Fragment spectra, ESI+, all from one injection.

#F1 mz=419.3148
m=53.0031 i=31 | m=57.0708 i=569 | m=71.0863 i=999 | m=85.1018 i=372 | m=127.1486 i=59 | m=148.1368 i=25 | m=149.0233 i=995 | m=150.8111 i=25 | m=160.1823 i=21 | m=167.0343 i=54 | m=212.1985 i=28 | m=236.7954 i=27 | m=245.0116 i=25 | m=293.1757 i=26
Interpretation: Low-mass fragments fit 149.0233 C8H5O3+, 127.1486 C9H19+, 85.1018 C6H13+. No confident formula. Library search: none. tR 2983 s.

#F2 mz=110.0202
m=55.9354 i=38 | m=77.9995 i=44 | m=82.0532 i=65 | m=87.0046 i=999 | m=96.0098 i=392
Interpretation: Likely magnesium adduct ion: MgC2H4N3O+. tR 2960 s.

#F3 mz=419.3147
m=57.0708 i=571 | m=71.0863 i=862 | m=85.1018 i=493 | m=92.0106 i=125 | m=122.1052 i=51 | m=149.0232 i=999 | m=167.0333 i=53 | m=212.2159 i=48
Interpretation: Low-mass fragments fit 149.0232 C8H5O3+, 85.1018 C6H13+. No confident formula. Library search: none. tR 2972 s.

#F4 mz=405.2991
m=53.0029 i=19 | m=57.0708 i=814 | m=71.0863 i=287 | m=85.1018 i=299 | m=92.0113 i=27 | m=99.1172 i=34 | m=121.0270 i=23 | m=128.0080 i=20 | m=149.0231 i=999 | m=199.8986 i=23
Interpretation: Ion C25H41O4+, likely [M+H]+ of C25H40O4; structure open. Likely class: Benzene and substituted derivatives. tR 3016 s.
Peaks: 149.0231: C8H5O3+; 85.1018: C6H13+; 71.0863: C5H11+; 57.0708: C4H9+
Ranked candidates for C25H40O4 [M+H]+: 20% 1-O-heptyl 2-O-(8-methylnonyl) benzene-1,2-dicarboxylate, CCCCCCCOC(=O)c1ccccc1C(=O)OCCCCCCCC(C)C; 10% CC(C)CCCCCCCOC(=O)c1ccccc1C(=O)OCCCCC(C)C (in silico); 5% CC(C)CCCCCCOC(=O)c1ccccc1C(=O)OCCCCCC(C)C; 4% CCCCCCCCCCOC(=O)c1ccccc1C(=O)OC(C(C)C)C(C)C; 61% not listed

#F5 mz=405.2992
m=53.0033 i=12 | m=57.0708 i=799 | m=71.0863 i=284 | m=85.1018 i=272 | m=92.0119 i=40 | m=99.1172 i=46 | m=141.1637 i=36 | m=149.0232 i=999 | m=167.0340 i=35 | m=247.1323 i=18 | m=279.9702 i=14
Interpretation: Ion C25H41O4+, likely [M+H]+ of C25H40O4; structure open. Likely class: Benzene and substituted derivatives. tR 2996 s.
Peaks: 149.0232: C8H5O3+; 99.1172: C7H15+; 85.1018: C6H13+; 71.0863: C5H11+; 57.0708: C4H9+
Ranked candidates for C25H40O4 [M+H]+: 20% 1-O-heptyl 2-O-(8-methylnonyl) benzene-1,2-dicarboxylate, CCCCCCCOC(=O)c1ccccc1C(=O)OCCCCCCCC(C)C; 10% CC(C)CCCCCCCOC(=O)c1ccccc1C(=O)OCCCCC(C)C (in silico); 5% CC(C)CCCCCCOC(=O)c1ccccc1C(=O)OCCCCCC(C)C; 4% CCCCCCCCCCOC(=O)c1ccccc1C(=O)OC(C(C)C)C(C)C; 61% not listed

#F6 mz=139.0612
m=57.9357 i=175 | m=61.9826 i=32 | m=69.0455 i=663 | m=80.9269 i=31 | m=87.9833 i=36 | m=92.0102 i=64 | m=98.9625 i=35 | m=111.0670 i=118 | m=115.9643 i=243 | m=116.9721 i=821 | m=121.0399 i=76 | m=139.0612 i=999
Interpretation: Neutral losses: CO to 111.0670. Low-mass fragments fit 111.0670 C4H7N4+. No confident formula. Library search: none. tR 3012 s.

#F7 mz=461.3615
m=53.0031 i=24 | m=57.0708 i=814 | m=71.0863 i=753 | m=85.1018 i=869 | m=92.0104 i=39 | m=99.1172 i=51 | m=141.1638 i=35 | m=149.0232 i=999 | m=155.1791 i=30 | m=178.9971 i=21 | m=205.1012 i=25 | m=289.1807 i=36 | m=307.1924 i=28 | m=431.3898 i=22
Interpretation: Tentatively CC(C)CCCCCCCCOC(=O)c1ccccc1C(=O)OCCCCCCCC(C)C or a related isomer (C29H48O4, [M+H]+). Likely class: Benzene and substituted derivatives. tR 3000 s.
Peaks: 149.0232: C8H5O3+; 99.1172: C7H15+; 85.1018: C6H13+; 71.0863: C5H11+; 57.0708: C4H9+
Ranked candidates for C29H48O4 [M+H]+: 16% CC(C)CCCCCCCCOC(=O)c1ccccc1C(=O)OCCCCCCCC(C)C; 8% 1-O-decyl 2-O-undecyl benzene-1,2-dicarboxylate, CCCCCCCCCCCOC(=O)c1ccccc1C(=O)OCCCCCCCCCC; 5% CC(C)CCCCCCCCCCOC(=O)c1ccccc1C(=O)OCCCCCC(C)C; 4% 1-O-decyl 2-O-(9-methyldecyl) benzene-1,2-dicarboxylate, CCCCCCCCCCOC(=O)c1ccccc1C(=O)OCCCCCCCCC(C)C; 3% 2-O-(8-methylnonyl) 1-O-undecyl benzene-1,2-dicarboxylate, CCCCCCCCCCCOC(=O)c1ccccc1C(=O)OCCCCCCCC(C)C; 64% not listed

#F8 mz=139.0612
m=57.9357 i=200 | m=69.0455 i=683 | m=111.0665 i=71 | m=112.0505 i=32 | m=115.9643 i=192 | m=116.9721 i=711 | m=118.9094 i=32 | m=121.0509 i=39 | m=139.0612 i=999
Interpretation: Neutral losses: CO to 111.0665. Low-mass fragments fit 121.0509 C5H5N4+, 111.0665 C4H7N4+. No confident formula. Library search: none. tR 2965 s.

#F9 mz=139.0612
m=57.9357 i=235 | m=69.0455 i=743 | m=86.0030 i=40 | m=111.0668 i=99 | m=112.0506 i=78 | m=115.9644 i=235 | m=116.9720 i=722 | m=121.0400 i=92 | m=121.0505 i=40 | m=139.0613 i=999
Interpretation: Neutral losses: HCN to 112.0506, CO to 111.0668. Low-mass fragments fit 112.0506 C4H6N3O+, 111.0668 C4H7N4+. No confident formula. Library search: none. tR 3023 s.

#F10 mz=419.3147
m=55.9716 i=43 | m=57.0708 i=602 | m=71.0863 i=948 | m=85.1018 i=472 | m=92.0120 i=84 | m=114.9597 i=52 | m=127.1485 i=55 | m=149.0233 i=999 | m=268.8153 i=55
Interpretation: Low-mass fragments fit 149.0233 C8H5O3+, 127.1485 C9H19+, 85.1018 C6H13+. No confident formula. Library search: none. tR 2961 s.

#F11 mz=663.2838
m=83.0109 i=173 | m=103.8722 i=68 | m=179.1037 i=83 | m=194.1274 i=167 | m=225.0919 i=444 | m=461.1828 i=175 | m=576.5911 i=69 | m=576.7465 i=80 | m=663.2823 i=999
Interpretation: No confident formula. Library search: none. tR 2945 s.

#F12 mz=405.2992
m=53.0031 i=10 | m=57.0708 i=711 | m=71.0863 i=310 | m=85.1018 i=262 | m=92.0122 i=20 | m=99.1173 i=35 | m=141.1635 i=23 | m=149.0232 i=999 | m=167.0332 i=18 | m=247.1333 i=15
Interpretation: Ion C25H41O4+, likely [M+H]+ of C25H40O4; structure open. Likely class: Benzene and substituted derivatives. tR 2974 s.
Peaks: 149.0232: C8H5O3+; 85.1018: C6H13+; 71.0863: C5H11+; 57.0708: C4H9+
Ranked candidates for C25H40O4 [M+H]+: 20% 1-O-heptyl 2-O-(8-methylnonyl) benzene-1,2-dicarboxylate, CCCCCCCOC(=O)c1ccccc1C(=O)OCCCCCCCC(C)C; 10% CC(C)CCCCCCCOC(=O)c1ccccc1C(=O)OCCCCC(C)C (in silico); 5% CC(C)CCCCCCOC(=O)c1ccccc1C(=O)OCCCCCC(C)C; 4% CCCCCCCCCCOC(=O)c1ccccc1C(=O)OC(C(C)C)C(C)C; 61% not listed

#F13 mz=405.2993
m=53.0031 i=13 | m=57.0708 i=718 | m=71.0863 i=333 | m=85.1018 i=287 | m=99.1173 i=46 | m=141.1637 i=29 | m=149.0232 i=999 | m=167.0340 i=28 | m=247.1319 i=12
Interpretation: Ion C25H41O4+, likely [M+H]+ of C25H40O4; structure open. Likely class: Benzene and substituted derivatives. tR 2985 s.
Peaks: 149.0232: C8H5O3+; 99.1173: C7H15+; 85.1018: C6H13+; 71.0863: C5H11+; 57.0708: C4H9+
Ranked candidates for C25H40O4 [M+H]+: 20% 1-O-heptyl 2-O-(8-methylnonyl) benzene-1,2-dicarboxylate, CCCCCCCOC(=O)c1ccccc1C(=O)OCCCCCCCC(C)C; 10% CC(C)CCCCCCCOC(=O)c1ccccc1C(=O)OCCCCC(C)C (in silico); 5% CC(C)CCCCCCOC(=O)c1ccccc1C(=O)OCCCCCC(C)C; 4% CCCCCCCCCCOC(=O)c1ccccc1C(=O)OC(C(C)C)C(C)C; 61% not listed

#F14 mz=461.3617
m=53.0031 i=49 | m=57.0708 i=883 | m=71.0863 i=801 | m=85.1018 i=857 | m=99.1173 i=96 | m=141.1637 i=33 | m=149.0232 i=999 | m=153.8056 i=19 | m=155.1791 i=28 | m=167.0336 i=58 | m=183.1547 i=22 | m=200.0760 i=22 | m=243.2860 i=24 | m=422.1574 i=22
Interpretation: Tentatively CC(C)CCCCCCCCOC(=O)c1ccccc1C(=O)OCCCCCCCC(C)C or a related isomer (C29H48O4, [M+H]+). Likely class: Benzene and substituted derivatives. tR 2989 s.
Peaks: 167.0336: C8H7O4+; 149.0232: C8H5O3+; 99.1173: C7H15+; 85.1018: C6H13+; 71.0863: C5H11+; 57.0708: C4H9+; 53.0031: C3HO+
Ranked candidates for C29H48O4 [M+H]+: 16% CC(C)CCCCCCCCOC(=O)c1ccccc1C(=O)OCCCCCCCC(C)C; 8% 1-O-decyl 2-O-undecyl benzene-1,2-dicarboxylate, CCCCCCCCCCCOC(=O)c1ccccc1C(=O)OCCCCCCCCCC; 5% CC(C)CCCCCCCCCCOC(=O)c1ccccc1C(=O)OCCCCCC(C)C; 4% 1-O-decyl 2-O-(9-methyldecyl) benzene-1,2-dicarboxylate, CCCCCCCCCCOC(=O)c1ccccc1C(=O)OCCCCCCCCC(C)C; 3% 2-O-(8-methylnonyl) 1-O-undecyl benzene-1,2-dicarboxylate, CCCCCCCCCCCOC(=O)c1ccccc1C(=O)OCCCCCCCC(C)C; 64% not listed

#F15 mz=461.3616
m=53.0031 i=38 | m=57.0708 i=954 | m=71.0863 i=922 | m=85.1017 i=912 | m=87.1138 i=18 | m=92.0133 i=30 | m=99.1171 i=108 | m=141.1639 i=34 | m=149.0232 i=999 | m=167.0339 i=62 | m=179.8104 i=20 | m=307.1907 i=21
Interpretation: Tentatively CC(C)CCCCCCCCOC(=O)c1ccccc1C(=O)OCCCCCCCC(C)C or a related isomer (C29H48O4, [M+H]+). Likely class: Benzene and substituted derivatives. tR 2968 s.
Peaks: 167.0339: C8H7O4+; 149.0232: C8H5O3+; 99.1171: C7H15+; 85.1017: C6H13+; 71.0863: C5H11+; 57.0708: C4H9+
Ranked candidates for C29H48O4 [M+H]+: 16% CC(C)CCCCCCCCOC(=O)c1ccccc1C(=O)OCCCCCCCC(C)C; 8% 1-O-decyl 2-O-undecyl benzene-1,2-dicarboxylate, CCCCCCCCCCCOC(=O)c1ccccc1C(=O)OCCCCCCCCCC; 5% CC(C)CCCCCCCCCCOC(=O)c1ccccc1C(=O)OCCCCCC(C)C; 4% 1-O-decyl 2-O-(9-methyldecyl) benzene-1,2-dicarboxylate, CCCCCCCCCCOC(=O)c1ccccc1C(=O)OCCCCCCCCC(C)C; 3% 2-O-(8-methylnonyl) 1-O-undecyl benzene-1,2-dicarboxylate, CCCCCCCCCCCOC(=O)c1ccccc1C(=O)OCCCCCCCC(C)C; 64% not listed

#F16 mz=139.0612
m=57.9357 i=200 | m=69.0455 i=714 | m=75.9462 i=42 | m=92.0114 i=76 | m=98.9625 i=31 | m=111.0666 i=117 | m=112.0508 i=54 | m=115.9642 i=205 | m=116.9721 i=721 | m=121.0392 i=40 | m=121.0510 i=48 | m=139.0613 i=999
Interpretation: Neutral losses: CO to 111.0666. Low-mass fragments fit 121.0510 C5H5N4+, 112.0508 C4H6N3O+, 111.0666 C4H7N4+. No confident formula. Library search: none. tR 2989 s.

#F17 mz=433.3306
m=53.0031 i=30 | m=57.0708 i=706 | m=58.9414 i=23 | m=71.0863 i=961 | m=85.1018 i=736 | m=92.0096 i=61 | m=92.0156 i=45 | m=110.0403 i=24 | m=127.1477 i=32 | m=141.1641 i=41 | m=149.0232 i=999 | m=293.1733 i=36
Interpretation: Ion C27H45O4+, likely [M+H]+ of C27H44O4; structure open. tR 3009 s.
Peaks: 149.0232: C8H5O3+; 141.1641: C10H21+; 85.1018: C6H13+; 71.0863: C5H11+; 57.0708: C4H9+
Ranked candidates for C27H44O4 [M+H]+: 14% CC(C)CCCCCCCOC(=O)c1ccccc1C(=O)OCCCCCCC(C)C; 9% 2-O-decyl 1-O-nonyl benzene-1,2-dicarboxylate, CCCCCCCCCCOC(=O)c1ccccc1C(=O)OCCCCCCCCC; 77% not listed

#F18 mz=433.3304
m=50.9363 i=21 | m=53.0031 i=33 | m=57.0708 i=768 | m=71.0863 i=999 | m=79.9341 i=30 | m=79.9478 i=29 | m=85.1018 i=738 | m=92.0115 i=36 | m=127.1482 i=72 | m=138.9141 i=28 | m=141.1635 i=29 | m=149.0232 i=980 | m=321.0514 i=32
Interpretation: Ion C27H45O4+, likely [M+H]+ of C27H44O4; structure open. Likely class: Benzene and substituted derivatives. tR 3020 s.
Peaks: 149.0232: C8H5O3+; 127.1482: C9H19+; 85.1018: C6H13+; 71.0863: C5H11+; 57.0708: C4H9+
Ranked candidates for C27H44O4 [M+H]+: 14% CC(C)CCCCCCCOC(=O)c1ccccc1C(=O)OCCCCCCC(C)C; 9% 2-O-decyl 1-O-nonyl benzene-1,2-dicarboxylate, CCCCCCCCCCOC(=O)c1ccccc1C(=O)OCCCCCCCCC; 77% not listed

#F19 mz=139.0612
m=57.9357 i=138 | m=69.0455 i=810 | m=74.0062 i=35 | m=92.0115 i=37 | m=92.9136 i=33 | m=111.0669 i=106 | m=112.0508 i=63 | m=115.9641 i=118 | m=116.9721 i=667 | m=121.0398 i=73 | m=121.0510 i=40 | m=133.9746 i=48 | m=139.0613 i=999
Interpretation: Neutral losses: CO to 111.0669. Low-mass fragments fit 112.0508 C4H6N3O+, 111.0669 C4H7N4+. No confident formula. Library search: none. tR 2954 s.

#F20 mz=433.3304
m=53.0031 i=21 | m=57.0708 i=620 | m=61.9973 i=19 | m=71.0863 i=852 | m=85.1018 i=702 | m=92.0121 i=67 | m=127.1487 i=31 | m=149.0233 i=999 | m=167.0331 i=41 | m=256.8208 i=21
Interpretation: Ion C27H45O4+, likely [M+H]+ of C27H44O4; structure open. tR 2998 s.
Peaks: 149.0233: C8H5O3+; 85.1018: C6H13+; 71.0863: C5H11+; 57.0708: C4H9+
Ranked candidates for C27H44O4 [M+H]+: 14% CC(C)CCCCCCCOC(=O)c1ccccc1C(=O)OCCCCCCC(C)C; 9% 2-O-decyl 1-O-nonyl benzene-1,2-dicarboxylate, CCCCCCCCCCOC(=O)c1ccccc1C(=O)OCCCCCCCCC; 77% not listed

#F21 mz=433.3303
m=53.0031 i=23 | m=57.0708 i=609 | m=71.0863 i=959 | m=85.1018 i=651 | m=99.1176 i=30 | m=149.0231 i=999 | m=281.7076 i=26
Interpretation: Ion C27H45O4+, likely [M+H]+ of C27H44O4; structure open. Likely class: Benzene and substituted derivatives. tR 2965 s.
Peaks: 149.0231: C8H5O3+; 85.1018: C6H13+; 71.0863: C5H11+; 57.0708: C4H9+
Ranked candidates for C27H44O4 [M+H]+: 14% CC(C)CCCCCCCOC(=O)c1ccccc1C(=O)OCCCCCCC(C)C; 9% 2-O-decyl 1-O-nonyl benzene-1,2-dicarboxylate, CCCCCCCCCCOC(=O)c1ccccc1C(=O)OCCCCCCCCC; 77% not listed

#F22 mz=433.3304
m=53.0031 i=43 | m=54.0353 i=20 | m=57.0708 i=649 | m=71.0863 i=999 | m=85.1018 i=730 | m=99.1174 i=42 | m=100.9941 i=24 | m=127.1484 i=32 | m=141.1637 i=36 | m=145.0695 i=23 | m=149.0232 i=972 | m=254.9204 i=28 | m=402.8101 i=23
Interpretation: Ion C27H45O4+, likely [M+H]+ of C27H44O4; structure open. Likely class: Benzene and substituted derivatives. tR 2943 s.
Peaks: 149.0232: C8H5O3+; 99.1174: C7H15+; 85.1018: C6H13+; 71.0863: C5H11+; 57.0708: C4H9+; 53.0031: C3HO+
Ranked candidates for C27H44O4 [M+H]+: 14% CC(C)CCCCCCCOC(=O)c1ccccc1C(=O)OCCCCCCC(C)C; 9% 2-O-decyl 1-O-nonyl benzene-1,2-dicarboxylate, CCCCCCCCCCOC(=O)c1ccccc1C(=O)OCCCCCCCCC; 77% not listed

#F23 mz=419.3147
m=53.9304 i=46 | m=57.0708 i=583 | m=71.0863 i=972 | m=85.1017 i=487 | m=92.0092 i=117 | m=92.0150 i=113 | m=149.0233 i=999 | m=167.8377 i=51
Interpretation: Low-mass fragments fit 149.0233 C8H5O3+, 85.1017 C6H13+. No confident formula. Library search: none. tR 2949 s.

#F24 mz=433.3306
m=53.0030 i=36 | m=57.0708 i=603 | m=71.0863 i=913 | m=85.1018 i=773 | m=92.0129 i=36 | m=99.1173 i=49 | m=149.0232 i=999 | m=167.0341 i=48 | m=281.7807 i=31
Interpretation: Ion C27H45O4+, likely [M+H]+ of C27H44O4; structure open. Likely class: Benzene and substituted derivatives. tR 2975 s.
Peaks: 167.0341: C8H7O4+; 149.0232: C8H5O3+; 99.1173: C7H15+; 85.1018: C6H13+; 71.0863: C5H11+; 57.0708: C4H9+
Ranked candidates for C27H44O4 [M+H]+: 14% CC(C)CCCCCCCOC(=O)c1ccccc1C(=O)OCCCCCCC(C)C; 9% 2-O-decyl 1-O-nonyl benzene-1,2-dicarboxylate, CCCCCCCCCCOC(=O)c1ccccc1C(=O)OCCCCCCCCC; 77% not listed

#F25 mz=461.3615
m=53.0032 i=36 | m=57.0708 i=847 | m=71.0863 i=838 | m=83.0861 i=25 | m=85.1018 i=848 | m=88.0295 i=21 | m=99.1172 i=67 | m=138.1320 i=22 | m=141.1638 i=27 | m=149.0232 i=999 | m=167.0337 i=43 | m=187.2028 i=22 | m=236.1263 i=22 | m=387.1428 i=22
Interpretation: Tentatively CC(C)CCCCCCCCOC(=O)c1ccccc1C(=O)OCCCCCCCC(C)C or a related isomer (C29H48O4, [M+H]+). Likely class: Benzene and substituted derivatives. tR 3022 s.
Peaks: 167.0337: C8H7O4+; 149.0232: C8H5O3+; 99.1172: C7H15+; 85.1018: C6H13+; 71.0863: C5H11+; 57.0708: C4H9+
Ranked candidates for C29H48O4 [M+H]+: 16% CC(C)CCCCCCCCOC(=O)c1ccccc1C(=O)OCCCCCCCC(C)C; 8% 1-O-decyl 2-O-undecyl benzene-1,2-dicarboxylate, CCCCCCCCCCCOC(=O)c1ccccc1C(=O)OCCCCCCCCCC; 5% CC(C)CCCCCCCCCCOC(=O)c1ccccc1C(=O)OCCCCCC(C)C; 4% 1-O-decyl 2-O-(9-methyldecyl) benzene-1,2-dicarboxylate, CCCCCCCCCCOC(=O)c1ccccc1C(=O)OCCCCCCCCC(C)C; 3% 2-O-(8-methylnonyl) 1-O-undecyl benzene-1,2-dicarboxylate, CCCCCCCCCCCOC(=O)c1ccccc1C(=O)OCCCCCCCC(C)C; 64% not listed

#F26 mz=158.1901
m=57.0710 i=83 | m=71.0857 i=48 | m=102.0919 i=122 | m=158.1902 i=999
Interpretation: The ion is C10H24N+. Likely class: Organonitrogen compounds. This scan alone may not settle the call. tR 3020 s.
Peaks: 158.1902: C10H24N+ (precursor); 71.0857: C5H11+ (loss of C5H13N); 57.0710: C4H9+

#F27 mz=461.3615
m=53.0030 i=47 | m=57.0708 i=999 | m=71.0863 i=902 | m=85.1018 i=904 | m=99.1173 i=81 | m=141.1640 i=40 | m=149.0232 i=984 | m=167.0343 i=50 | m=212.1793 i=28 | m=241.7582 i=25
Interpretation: Tentatively CC(C)CCCCCCCCOC(=O)c1ccccc1C(=O)OCCCCCCCC(C)C or a related isomer (C29H48O4, [M+H]+). tR 2979 s.
Peaks: 167.0343: C8H7O4+; 149.0232: C8H5O3+; 99.1173: C7H15+; 85.1018: C6H13+; 71.0863: C5H11+; 57.0708: C4H9+; 53.0030: C3HO+
Ranked candidates for C29H48O4 [M+H]+: 16% CC(C)CCCCCCCCOC(=O)c1ccccc1C(=O)OCCCCCCCC(C)C; 8% 1-O-decyl 2-O-undecyl benzene-1,2-dicarboxylate, CCCCCCCCCCCOC(=O)c1ccccc1C(=O)OCCCCCCCCCC; 5% CC(C)CCCCCCCCCCOC(=O)c1ccccc1C(=O)OCCCCCC(C)C; 4% 1-O-decyl 2-O-(9-methyldecyl) benzene-1,2-dicarboxylate, CCCCCCCCCCOC(=O)c1ccccc1C(=O)OCCCCCCCCC(C)C; 3% 2-O-(8-methylnonyl) 1-O-undecyl benzene-1,2-dicarboxylate, CCCCCCCCCCCOC(=O)c1ccccc1C(=O)OCCCCCCCC(C)C; 64% not listed

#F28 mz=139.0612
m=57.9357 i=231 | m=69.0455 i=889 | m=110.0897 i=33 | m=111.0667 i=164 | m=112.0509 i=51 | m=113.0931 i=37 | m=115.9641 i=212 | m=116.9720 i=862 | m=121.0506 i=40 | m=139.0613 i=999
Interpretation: Neutral losses: CO to 111.0667. Low-mass fragments fit 112.0509 C4H6N3O+, 111.0667 C4H7N4+. No confident formula. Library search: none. tR 2977 s.

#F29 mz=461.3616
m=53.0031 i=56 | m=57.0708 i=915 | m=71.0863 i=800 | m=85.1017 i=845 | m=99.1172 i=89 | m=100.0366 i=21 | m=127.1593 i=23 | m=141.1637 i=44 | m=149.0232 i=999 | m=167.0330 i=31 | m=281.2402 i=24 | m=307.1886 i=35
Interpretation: Tentatively CC(C)CCCCCCCCOC(=O)c1ccccc1C(=O)OCCCCCCCC(C)C or a related isomer (C29H48O4, [M+H]+). tR 2947 s.
Peaks: 149.0232: C8H5O3+; 141.1637: C10H21+; 99.1172: C7H15+; 85.1017: C6H13+; 71.0863: C5H11+; 57.0708: C4H9+; 53.0031: C3HO+
Ranked candidates for C29H48O4 [M+H]+: 16% CC(C)CCCCCCCCOC(=O)c1ccccc1C(=O)OCCCCCCCC(C)C; 8% 1-O-decyl 2-O-undecyl benzene-1,2-dicarboxylate, CCCCCCCCCCCOC(=O)c1ccccc1C(=O)OCCCCCCCCCC; 5% CC(C)CCCCCCCCCCOC(=O)c1ccccc1C(=O)OCCCCCC(C)C; 4% 1-O-decyl 2-O-(9-methyldecyl) benzene-1,2-dicarboxylate, CCCCCCCCCCOC(=O)c1ccccc1C(=O)OCCCCCCCCC(C)C; 3% 2-O-(8-methylnonyl) 1-O-undecyl benzene-1,2-dicarboxylate, CCCCCCCCCCCOC(=O)c1ccccc1C(=O)OCCCCCCCC(C)C; 64% not listed

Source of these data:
Instrument: Q Exactive
Material: sewage sludge
Method: iterative inclusion list acquisition
Dataset: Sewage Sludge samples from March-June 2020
